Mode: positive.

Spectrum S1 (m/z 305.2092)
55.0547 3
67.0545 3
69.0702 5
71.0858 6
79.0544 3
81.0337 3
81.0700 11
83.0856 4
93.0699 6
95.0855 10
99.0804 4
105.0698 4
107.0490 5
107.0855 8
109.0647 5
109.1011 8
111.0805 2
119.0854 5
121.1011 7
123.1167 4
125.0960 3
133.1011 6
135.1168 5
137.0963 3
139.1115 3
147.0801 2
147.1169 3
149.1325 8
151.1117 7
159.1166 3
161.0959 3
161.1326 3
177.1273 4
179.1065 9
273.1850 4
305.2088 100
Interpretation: Fragments with one fitting formula: 151.1117 C10H15O+, 149.1325 C11H17+, 139.1115 C9H15O+, 137.0963 C9H13O+, 125.0960 C8H13O+, 119.0854 C9H11+, 111.0805 C7H11O+, 109.1011 C8H13+, 109.0647 C7H9O+, 107.0855 C8H11+, 107.0490 C7H7O+, 105.0698 C8H9+, 99.0804 C6H11O+, 95.0855 C7H11+, 93.0699 C7H9+, 83.0856 C6H11+, 81.0700 C6H9+, 81.0337 C5H5O+, 79.0544 C6H7+, 71.0858 C5H11+, 69.0702 C5H9+, 67.0545 C5H7+, 55.0547 C4H7+. No confident formula. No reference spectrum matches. RT 7.1 min.

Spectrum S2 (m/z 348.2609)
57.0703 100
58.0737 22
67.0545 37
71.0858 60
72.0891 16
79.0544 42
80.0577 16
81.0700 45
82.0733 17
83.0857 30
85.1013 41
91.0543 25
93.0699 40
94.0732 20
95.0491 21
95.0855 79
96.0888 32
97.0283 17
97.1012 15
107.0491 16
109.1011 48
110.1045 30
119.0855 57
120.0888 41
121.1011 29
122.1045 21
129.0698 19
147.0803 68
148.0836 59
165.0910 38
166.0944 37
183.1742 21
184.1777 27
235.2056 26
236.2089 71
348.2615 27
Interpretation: Best ion formula, uncertain: C22H35O3+. The selected precursor is its M+1 isotope peak. (p = 0.51). RT 7.0 min.

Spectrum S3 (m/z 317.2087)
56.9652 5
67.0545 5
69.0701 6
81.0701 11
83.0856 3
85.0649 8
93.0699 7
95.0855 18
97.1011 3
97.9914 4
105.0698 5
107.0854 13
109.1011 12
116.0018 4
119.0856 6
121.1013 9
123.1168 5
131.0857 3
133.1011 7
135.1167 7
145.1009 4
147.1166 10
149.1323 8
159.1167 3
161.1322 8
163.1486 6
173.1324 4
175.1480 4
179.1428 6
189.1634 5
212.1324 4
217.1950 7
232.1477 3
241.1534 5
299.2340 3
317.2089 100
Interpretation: Likely formula C18H30O3 ([M+Na]+, ion C18H30NaO3+). (p = 0.71). RT 6.9 min.
Fragment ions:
67.0545: C5H7+
69.0701: C5H9+
81.0701: C6H9+
83.0856: C6H11+
85.0649: C5H9O+
93.0699: C7H9+
95.0855: C7H11+
97.1011: C7H13+
105.0698: C8H9+
107.0854: C8H11+
109.1011: C8H13+
119.0856: C9H11+
149.1323: C11H17+
163.1486: C12H19+
173.1324: C13H17+
175.1480: C13H19+
179.1428: C12H19O+
189.1634: C14H21+
217.1950: C16H25+
317.2089: precursor

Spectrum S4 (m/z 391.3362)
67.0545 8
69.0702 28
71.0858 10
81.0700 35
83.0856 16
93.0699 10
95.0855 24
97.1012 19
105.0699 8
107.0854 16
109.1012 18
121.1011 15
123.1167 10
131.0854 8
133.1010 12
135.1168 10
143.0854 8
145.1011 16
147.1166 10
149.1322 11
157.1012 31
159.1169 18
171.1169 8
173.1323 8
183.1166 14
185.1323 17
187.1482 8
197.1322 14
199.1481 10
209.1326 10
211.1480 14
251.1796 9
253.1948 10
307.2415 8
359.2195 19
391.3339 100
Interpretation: Best ion formula, uncertain: C29H43+. This ion alone may not settle the call. (p = 0.82). RT 6.8 min.
Fragment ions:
67.0545: C5H7+
69.0702: C5H9+
71.0858: C5H11+
81.0700: C6H9+
83.0856: C6H11+
93.0699: C7H9+
95.0855: C7H11+
97.1012: C7H13+
105.0699: C8H9+
107.0854: C8H11+
109.1012: C8H13+
143.0854: C11H11+
149.1322: C11H17+
157.1012: C12H13+
171.1169: C13H15+
173.1323: C13H17+
183.1166: C14H15+
185.1323: C14H17+
187.1482: C14H19+
197.1322: C15H17+
199.1481: C15H19+
209.1326: C16H17+
211.1480: C16H19+
251.1796: C19H23+
253.1948: C19H25+
307.2415: C23H31+ (C6H12 lost)
391.3339: precursor

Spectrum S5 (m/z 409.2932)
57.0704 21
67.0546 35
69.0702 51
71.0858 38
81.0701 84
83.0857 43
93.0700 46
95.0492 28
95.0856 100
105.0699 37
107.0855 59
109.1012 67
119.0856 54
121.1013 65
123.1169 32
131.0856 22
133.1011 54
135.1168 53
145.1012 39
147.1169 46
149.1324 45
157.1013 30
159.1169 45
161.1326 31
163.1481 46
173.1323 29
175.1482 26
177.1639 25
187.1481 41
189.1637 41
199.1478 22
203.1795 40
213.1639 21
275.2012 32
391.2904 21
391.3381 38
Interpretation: Best ion formula, uncertain: C24H41O5+. A better scan would help confirm this. (p = 0.62). RT 6.9 min.
Fragment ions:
57.0704: C4H9+
67.0546: C5H7+
69.0702: C5H9+
71.0858: C5H11+
81.0701: C6H9+
83.0857: C6H11+
93.0700: C7H9+
95.0492: C6H7O+
95.0856: C7H11+
105.0699: C8H9+
107.0855: C8H11+
109.1012: C8H13+
119.0856: C9H11+
149.1324: C11H17+
157.1013: C12H13+
163.1481: C12H19+
173.1323: C13H17+
175.1482: C13H19+
177.1639: C13H21+
187.1481: C14H19+
189.1637: C14H21+
199.1478: C15H19+
203.1795: C15H23+
213.1639: C16H21+
275.2012: C18H27O2+

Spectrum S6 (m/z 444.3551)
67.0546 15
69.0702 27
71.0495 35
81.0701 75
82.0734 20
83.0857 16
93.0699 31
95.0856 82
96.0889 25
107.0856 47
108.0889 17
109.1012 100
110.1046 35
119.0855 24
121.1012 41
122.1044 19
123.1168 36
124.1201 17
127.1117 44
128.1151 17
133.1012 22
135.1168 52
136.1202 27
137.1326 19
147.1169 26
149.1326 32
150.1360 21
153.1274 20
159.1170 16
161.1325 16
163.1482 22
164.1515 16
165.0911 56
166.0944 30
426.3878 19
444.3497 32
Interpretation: The ion is C29H47O3+. The selected precursor is its M+1 isotope peak. (p = 0.95). RT 7.1 min.

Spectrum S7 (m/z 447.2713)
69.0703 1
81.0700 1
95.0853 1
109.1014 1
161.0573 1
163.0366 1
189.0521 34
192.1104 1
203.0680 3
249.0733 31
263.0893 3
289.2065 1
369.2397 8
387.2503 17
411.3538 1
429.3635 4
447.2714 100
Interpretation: Likely formula C24H40O6 ([M+Na]+, ion C24H40NaO6+). (p = 0.73). RT 7.0 min.
Fragment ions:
163.0366: C7H8NaO3+
189.0521: C9H10NaO3+
203.0680: C10H12NaO3+
249.0733: C11H14NaO5+
263.0893: C12H16NaO5+
369.2397: C22H34NaO3+ (C2H6O3 lost)
387.2503: C22H36NaO4+ (C2H4O2 lost)
447.2714: precursor
Chance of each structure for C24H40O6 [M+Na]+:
CCCCCCCCCCCC(CC1=CC(O)C=C(OC)C1OC(C)=O)OC(C)=O 6%
4,5-di-O-acetyl hygrophorone A14, CCCCCCCCCCCCCCC(OC(C)=O)C1(O)C(=O)C=CC1OC(C)=O 6%
1,4-di-O-acetyl hygrophorone E14, CCCCCCCCCCCCCCC(=O)C1(O)C(OC(C)=O)C=CC1OC(C)=O 5%
CCCCCCCCCCCC1CC(OC(C)=O)CC2(CC3OC(=O)CCC3O2)O1 (in silico) 3%
CCCCCCCCCCCC(O)CC1CC(O)CC2(CC3OC(=O)C=CC3O2)O1 (in silico) 3%
something else 77%

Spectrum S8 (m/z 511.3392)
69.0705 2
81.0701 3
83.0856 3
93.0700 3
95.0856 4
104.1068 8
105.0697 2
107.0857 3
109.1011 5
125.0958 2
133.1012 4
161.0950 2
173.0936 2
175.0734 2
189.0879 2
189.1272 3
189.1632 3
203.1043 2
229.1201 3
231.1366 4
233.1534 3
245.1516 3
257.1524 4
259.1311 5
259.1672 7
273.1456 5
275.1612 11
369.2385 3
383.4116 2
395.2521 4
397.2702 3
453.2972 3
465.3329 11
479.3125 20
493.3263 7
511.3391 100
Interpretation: Best ion formula, uncertain: C30H48NaO5+. (p = 0.80). RT 7.2 min.
Fragment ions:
69.0705: C5H9+
81.0701: C6H9+
83.0856: C6H11+
93.0700: C7H9+
95.0856: C7H11+
105.0697: C8H9+
107.0857: C8H11+
109.1011: C8H13+
125.0958: C8H13O+
173.0936: C10H14NaO+
175.0734: C9H12NaO2+
189.0879: C10H14NaO2+
189.1272: C13H17O+
189.1632: C14H21+
203.1043: C11H16NaO2+
229.1201: C13H18NaO2+
233.1534: C15H21O2+
245.1516: C14H22NaO2+
259.1311: C14H20NaO3+
259.1672: C15H24NaO2+
273.1456: C15H22NaO3+
275.1612: C15H24NaO3+
397.2702: C24H38NaO3+
453.2972: C27H42NaO4+ (C3H6O lost)
465.3329: C29H46NaO3+ (CH2O2 lost)
479.3125: C29H44NaO4+ (CH4O lost)
511.3391: precursor

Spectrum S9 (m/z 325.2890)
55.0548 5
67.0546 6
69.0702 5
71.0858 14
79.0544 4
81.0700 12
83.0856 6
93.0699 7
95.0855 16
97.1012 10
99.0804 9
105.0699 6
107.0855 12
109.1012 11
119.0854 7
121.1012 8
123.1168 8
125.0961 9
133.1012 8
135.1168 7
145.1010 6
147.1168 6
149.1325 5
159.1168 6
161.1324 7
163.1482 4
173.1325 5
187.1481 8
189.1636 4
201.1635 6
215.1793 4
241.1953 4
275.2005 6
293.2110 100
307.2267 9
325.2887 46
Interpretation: The ion is C24H37+. A better scan would help confirm this. RT 7.0 min.

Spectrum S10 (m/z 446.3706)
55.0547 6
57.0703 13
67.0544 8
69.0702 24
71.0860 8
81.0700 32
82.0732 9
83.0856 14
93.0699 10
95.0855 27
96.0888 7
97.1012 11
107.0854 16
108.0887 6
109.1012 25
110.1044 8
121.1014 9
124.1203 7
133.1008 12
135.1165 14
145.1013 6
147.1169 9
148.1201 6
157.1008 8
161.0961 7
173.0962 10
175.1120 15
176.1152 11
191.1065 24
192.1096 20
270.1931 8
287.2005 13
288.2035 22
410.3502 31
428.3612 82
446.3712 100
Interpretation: Losses from the precursor: H2O to 428.3612, 2 H2O to 410.3502. Fragments with one fitting formula: 157.1008 C12H13+, 109.1012 C8H13+, 107.0854 C8H11+, 97.1012 C7H13+, 95.0855 C7H11+, 93.0699 C7H9+, 83.0856 C6H11+, 81.0700 C6H9+, 71.0860 C5H11+, 69.0702 C5H9+, 67.0544 C5H7+, 57.0703 C4H9+, 55.0547 C4H7+. No confident formula. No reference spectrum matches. RT 7.1 min.

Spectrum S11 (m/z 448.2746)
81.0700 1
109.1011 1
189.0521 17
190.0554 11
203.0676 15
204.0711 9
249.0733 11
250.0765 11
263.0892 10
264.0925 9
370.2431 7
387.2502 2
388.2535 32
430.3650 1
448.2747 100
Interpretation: Best ion formula, uncertain: C24H40NaO6+. The selected precursor is its M+1 isotope peak. RT 7.0 min.

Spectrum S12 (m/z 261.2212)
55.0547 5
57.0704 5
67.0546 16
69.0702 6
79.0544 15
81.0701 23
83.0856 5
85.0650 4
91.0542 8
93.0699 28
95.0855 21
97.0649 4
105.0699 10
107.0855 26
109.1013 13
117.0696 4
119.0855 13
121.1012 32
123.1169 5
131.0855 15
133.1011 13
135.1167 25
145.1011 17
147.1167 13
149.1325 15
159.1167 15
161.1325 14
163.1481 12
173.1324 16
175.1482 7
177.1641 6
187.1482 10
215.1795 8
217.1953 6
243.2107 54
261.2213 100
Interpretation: A weak lead: FA 18:3, C18H30O2, [M+H-H2O]+. (p = 0.54). RT 7.1 min.
Fragment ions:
55.0547: C4H7+
57.0704: C4H9+
67.0546: C5H7+
69.0702: C5H9+
79.0544: C6H7+
81.0701: C6H9+
83.0856: C6H11+
85.0650: C5H9O+
91.0542: C7H7+
93.0699: C7H9+
95.0855: C7H11+
97.0649: C6H9O+
105.0699: C8H9+
107.0855: C8H11+
109.1013: C8H13+
117.0696: C9H9+
119.0855: C9H11+
149.1325: C11H17+
163.1481: C12H19+ (C6H10O lost)
173.1324: C13H17+ (C5H12O lost)
175.1482: C13H19+ (C5H10O lost)
177.1641: C13H21+ (C5H8O lost)
187.1482: C14H19+ (C4H10O lost)
215.1795: C16H23+ (C2H6O lost)
217.1953: C16H25+ (C2H4O lost)
243.2107: C18H27+ (H2O lost)
261.2213: precursor

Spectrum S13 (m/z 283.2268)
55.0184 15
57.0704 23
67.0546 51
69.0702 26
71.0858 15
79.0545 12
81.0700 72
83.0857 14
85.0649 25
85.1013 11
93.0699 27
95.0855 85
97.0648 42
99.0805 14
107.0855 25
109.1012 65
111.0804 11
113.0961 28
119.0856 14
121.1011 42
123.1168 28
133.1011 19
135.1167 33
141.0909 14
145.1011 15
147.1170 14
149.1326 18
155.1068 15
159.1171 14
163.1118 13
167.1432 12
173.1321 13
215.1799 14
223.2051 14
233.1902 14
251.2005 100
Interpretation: A weak lead: FA 16:2;O methyl ester, C17H30O3, [M+H]+. (p = 0.50). RT 7.1 min.
Fragment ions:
55.0184: C3H3O+
57.0704: C4H9+
67.0546: C5H7+
69.0702: C5H9+
71.0858: C5H11+
79.0545: C6H7+
81.0700: C6H9+
83.0857: C6H11+
85.0649: C5H9O+
85.1013: C6H13+
93.0699: C7H9+
95.0855: C7H11+
97.0648: C6H9O+
99.0805: C6H11O+
107.0855: C8H11+
109.1012: C8H13+
111.0804: C7H11O+
113.0961: C7H13O+
119.0856: C9H11+
141.0909: C8H13O2+
149.1326: C11H17+
155.1068: C9H15O2+
167.1432: C11H19O+
215.1799: C16H23+ (CH8O3 lost)
223.2051: C15H27O+ (C2H4O2 lost)
233.1902: C16H25O+ (CH6O2 lost)
251.2005: C16H27O2+ (CH4O lost)

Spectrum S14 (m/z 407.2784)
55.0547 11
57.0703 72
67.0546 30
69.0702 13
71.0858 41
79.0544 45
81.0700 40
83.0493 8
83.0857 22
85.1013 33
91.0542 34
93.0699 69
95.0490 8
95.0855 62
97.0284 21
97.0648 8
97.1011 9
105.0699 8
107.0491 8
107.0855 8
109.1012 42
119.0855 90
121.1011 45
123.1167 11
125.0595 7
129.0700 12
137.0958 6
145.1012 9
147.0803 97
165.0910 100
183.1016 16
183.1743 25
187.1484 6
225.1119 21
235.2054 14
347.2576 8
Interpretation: Best ion formula, uncertain: C24H39O5+. (p = 0.54). RT 7.0 min.
Fragment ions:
55.0547: C4H7+
57.0703: C4H9+
67.0546: C5H7+
69.0702: C5H9+
71.0858: C5H11+
79.0544: C6H7+
81.0700: C6H9+
83.0493: C5H7O+
83.0857: C6H11+
85.1013: C6H13+
91.0542: C7H7+
93.0699: C7H9+
95.0490: C6H7O+
95.0855: C7H11+
97.0284: C5H5O2+
97.0648: C6H9O+
97.1011: C7H13+
105.0699: C8H9+
107.0491: C7H7O+
107.0855: C8H11+
109.1012: C8H13+
119.0855: C9H11+
125.0595: C7H9O2+
129.0700: C10H9+
137.0958: C9H13O+
147.0803: C10H11O+
165.0910: C10H13O2+
183.1016: C10H15O3+
183.1743: C12H23O+
187.1484: C14H19+
225.1119: C12H17O4+
235.2054: C16H27O+
347.2576: C22H35O3+ (C2H4O2 lost)

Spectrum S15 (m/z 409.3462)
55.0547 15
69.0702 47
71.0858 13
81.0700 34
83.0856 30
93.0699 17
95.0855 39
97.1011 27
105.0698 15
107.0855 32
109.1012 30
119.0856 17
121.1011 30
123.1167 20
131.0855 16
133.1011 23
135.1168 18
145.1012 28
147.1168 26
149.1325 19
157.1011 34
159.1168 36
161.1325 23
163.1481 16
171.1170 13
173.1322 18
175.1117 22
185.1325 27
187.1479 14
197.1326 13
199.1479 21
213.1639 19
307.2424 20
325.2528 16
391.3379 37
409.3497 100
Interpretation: Fragments with one fitting formula: 173.1322 C13H17+, 171.1170 C13H15+, 163.1481 C12H19+, 157.1011 C12H13+, 149.1325 C11H17+, 119.0856 C9H11+, 109.1012 C8H13+, 107.0855 C8H11+, 105.0698 C8H9+, 97.1011 C7H13+, 95.0855 C7H11+, 93.0699 C7H9+, 83.0856 C6H11+, 81.0700 C6H9+, 71.0858 C5H11+, 69.0702 C5H9+, 55.0547 C4H7+. No confident formula. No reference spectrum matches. RT 6.8 min.

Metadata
Source given for the study: environmental samples
Mass spectrometer: Q Exactive
Method: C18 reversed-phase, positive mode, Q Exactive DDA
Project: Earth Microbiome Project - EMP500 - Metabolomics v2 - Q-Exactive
